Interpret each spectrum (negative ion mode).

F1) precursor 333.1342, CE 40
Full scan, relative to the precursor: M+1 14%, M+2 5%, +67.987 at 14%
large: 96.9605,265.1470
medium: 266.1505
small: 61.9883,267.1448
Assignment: Ion C13H26NaO6S-, likely [M-H+HCOONa]- of C12H26O4S; structure open. This ion alone may not settle the call. Retention 10.4 min.
Peak formulas, by exact mass: 265.1470 C12H25O4S- (CHNaO2 lost) | 96.9605 HO4S-

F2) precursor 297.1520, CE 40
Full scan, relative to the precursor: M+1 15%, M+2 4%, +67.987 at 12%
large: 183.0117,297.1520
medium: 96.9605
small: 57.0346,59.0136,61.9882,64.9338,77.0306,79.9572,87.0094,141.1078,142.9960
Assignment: Formula candidates: C16H25O3S-, score 0.91. If right, neutral C16H26O3S, [M-H]-. Under C16H25O3S-: peaks explained: 183.0117 C8H7O3S-, 87.0094 C3H3O3-, 59.0136 C2H3O2-, 57.0346 C3H5O-. Retention 10.4 min.

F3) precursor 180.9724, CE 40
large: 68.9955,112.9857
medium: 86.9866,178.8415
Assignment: Likely Trifluoroacetic acid, O=C(O)C(F)(F)F (C2HF3O2, [M-H+HCOONa]-). Likely class: Carboxylic acids and derivatives. This ion alone may not settle the call. The spectrum may be mixed. Retention 10.4 min.
Peak formulas, by exact mass: 112.9857 C2F3O2- (CHNaO2 lost) | 86.9866 CHFNaO2- (C2F2O2 lost) | 68.9955 CF3-

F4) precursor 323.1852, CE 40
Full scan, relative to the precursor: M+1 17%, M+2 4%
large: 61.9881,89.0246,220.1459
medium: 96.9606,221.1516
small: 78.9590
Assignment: Ion formula probably C18H27O5-. Retention 10.4 min.
Peak formulas, by exact mass: 220.1459 C14H20O2-• | 89.0246 C3H5O3-

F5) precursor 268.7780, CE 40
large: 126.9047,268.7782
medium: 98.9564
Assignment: Likely inorganic or metal-containing ion. Retention 10.4 min.

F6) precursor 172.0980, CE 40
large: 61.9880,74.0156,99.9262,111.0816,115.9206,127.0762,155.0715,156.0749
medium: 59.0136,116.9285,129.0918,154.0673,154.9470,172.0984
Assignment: Neutral losses: NH3 to 155.0715, CH3NO to 127.0762. Retention 10.5 min.

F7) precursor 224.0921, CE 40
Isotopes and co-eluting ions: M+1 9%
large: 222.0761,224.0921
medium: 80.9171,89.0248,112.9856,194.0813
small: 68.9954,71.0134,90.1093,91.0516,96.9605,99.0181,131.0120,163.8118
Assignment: Ion C11H14NO4-, likely [M-H]- of C11H15NO4; structure open. Retention 10.5 min.

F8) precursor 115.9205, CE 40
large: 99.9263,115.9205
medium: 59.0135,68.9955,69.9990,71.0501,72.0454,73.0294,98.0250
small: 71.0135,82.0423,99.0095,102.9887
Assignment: Not annotated. Retention 10.5 min.

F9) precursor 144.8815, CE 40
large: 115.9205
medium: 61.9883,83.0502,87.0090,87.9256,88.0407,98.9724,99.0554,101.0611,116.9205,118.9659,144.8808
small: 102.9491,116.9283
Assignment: Unassigned. The spectrum may be mixed. Retention 10.5 min.

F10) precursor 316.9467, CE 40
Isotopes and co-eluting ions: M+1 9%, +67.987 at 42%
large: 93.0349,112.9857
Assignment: Likely inorganic or metal-containing ion. Retention 10.5 min.

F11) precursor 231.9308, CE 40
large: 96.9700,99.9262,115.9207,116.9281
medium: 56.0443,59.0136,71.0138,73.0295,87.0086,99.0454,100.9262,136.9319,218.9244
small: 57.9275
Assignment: Likely inorganic or metal-containing ion. Retention 10.5 min.

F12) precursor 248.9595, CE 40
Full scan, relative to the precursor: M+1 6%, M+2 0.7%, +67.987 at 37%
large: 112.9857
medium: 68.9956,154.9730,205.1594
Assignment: Likely inorganic or metal-containing ion. Retention 10.5 min.

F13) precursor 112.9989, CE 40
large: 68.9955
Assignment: Ion formula probably C3HN2O3-. This scan alone may not settle the call. Much of the strong signal is not assigned to this ion. The spectrum may be mixed. Retention 10.5 min.

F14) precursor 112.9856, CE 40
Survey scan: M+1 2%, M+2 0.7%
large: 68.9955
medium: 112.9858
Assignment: Likely Trifluoroacetic acid, O=C(O)C(F)(F)F (C2HF3O2, [M-H]-). Likely class: Carboxylic acids and derivatives. This scan alone may not settle the call. Retention 10.5 min.
Chance of each structure for C2HF3O2 [M-H]-: Trifluoroacetic acid, O=C(O)C(F)(F)F (0.77) | something else (0.23)
Peak formulas, by exact mass: 112.9858 C2F3O2- precursor | 68.9955 CF3- (CO2 lost)

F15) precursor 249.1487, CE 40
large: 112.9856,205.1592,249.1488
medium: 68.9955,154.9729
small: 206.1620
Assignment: Ion C15H21O3-, likely [M-H]- of C15H22O3; structure open. Much of the strong signal is not assigned to this ion. The spectrum may be mixed. Retention 10.6 min.

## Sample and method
Organism or sample type: Caenorhabditis elegans
Run details: method: negative mode; treatment: heat shock; fraction: 4-4.5 min; fractionation: fraction 4-4.5 min
Dataset: Heatshock response of C. elegans using IROA (II)
Repository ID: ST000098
